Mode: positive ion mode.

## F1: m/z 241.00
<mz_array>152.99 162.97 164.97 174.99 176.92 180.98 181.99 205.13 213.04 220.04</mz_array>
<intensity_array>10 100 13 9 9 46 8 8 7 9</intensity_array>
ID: Ion formula probably C8H11Cl2O4+. tR 1.1 min.

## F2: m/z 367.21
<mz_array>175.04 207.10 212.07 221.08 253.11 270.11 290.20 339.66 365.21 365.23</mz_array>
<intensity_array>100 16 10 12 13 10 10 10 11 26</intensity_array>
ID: C18H32NaO6+; most likely C18H32O6 as [M+Na]+. No structure assigned. A better scan would help confirm this. tR 4.6 min.

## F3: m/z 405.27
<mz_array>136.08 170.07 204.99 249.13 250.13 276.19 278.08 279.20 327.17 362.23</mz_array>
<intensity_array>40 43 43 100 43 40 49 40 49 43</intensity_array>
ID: Ion formula probably C24H37O5+. A better scan would help confirm this. tR 6.5 min.

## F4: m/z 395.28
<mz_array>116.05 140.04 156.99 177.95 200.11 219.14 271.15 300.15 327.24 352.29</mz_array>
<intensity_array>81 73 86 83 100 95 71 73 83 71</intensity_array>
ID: Ion formula probably C23H39O5+. A better scan would help confirm this. tR 8.5 min.

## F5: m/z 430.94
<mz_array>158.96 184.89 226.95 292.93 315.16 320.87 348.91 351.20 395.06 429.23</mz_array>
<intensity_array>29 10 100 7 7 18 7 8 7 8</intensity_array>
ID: Reads as inorganic or metal-containing ion. tR 10.5 min.

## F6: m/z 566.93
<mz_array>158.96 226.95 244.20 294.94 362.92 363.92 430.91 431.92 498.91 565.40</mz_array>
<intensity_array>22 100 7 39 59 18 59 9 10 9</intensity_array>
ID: Reads as inorganic or metal-containing ion. tR 10.7 min.

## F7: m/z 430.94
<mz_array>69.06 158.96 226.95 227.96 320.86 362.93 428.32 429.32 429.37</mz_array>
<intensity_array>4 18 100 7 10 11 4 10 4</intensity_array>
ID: Reads as inorganic or metal-containing ion. tR 11.0 min.

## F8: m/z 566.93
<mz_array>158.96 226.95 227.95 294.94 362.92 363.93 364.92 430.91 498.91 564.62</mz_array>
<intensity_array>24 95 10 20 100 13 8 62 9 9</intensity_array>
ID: Reads as inorganic or metal-containing ion. tR 11.3 min.

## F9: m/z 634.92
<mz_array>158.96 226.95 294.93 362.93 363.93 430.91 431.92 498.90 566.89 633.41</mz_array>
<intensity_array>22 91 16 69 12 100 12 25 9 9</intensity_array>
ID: Reads as inorganic or metal-containing ion. tR 11.4 min.

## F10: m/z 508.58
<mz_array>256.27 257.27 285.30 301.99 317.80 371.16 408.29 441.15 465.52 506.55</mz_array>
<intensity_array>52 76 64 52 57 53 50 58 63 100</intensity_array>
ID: Ion formula probably C35H74N+. A better scan would help confirm this. tR 11.6 min.

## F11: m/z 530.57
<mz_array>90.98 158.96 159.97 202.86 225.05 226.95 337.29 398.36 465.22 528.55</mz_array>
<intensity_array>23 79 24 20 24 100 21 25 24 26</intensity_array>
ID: Ion formula probably C35H73NNa+. This ion alone may not settle the call. tR 11.7 min.

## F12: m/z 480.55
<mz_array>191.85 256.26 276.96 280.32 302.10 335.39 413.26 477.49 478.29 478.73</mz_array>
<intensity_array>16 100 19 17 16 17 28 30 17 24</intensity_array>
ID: Ion formula probably C33H70N+. A better scan would help confirm this. tR 12.0 min.

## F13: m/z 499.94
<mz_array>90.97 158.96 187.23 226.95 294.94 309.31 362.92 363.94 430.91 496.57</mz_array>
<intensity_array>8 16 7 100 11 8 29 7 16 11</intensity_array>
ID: Reads as inorganic or metal-containing ion. tR 12.1 min.

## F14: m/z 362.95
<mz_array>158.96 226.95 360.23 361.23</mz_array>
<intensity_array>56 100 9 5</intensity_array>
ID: Reads as inorganic or metal-containing ion. tR 12.2 min.

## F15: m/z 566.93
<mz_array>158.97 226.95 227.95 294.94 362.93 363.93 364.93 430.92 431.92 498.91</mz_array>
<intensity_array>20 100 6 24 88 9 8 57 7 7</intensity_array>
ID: Reads as inorganic or metal-containing ion. tR 12.3 min.

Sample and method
Source: Cyanobacteria
Mass spectrometer: maXis
Preparation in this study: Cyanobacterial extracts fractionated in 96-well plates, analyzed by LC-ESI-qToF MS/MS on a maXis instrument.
Sample: method: LC-ESI-qToF MS/MS, maXis
Dataset: Cyanobacteria
MassIVE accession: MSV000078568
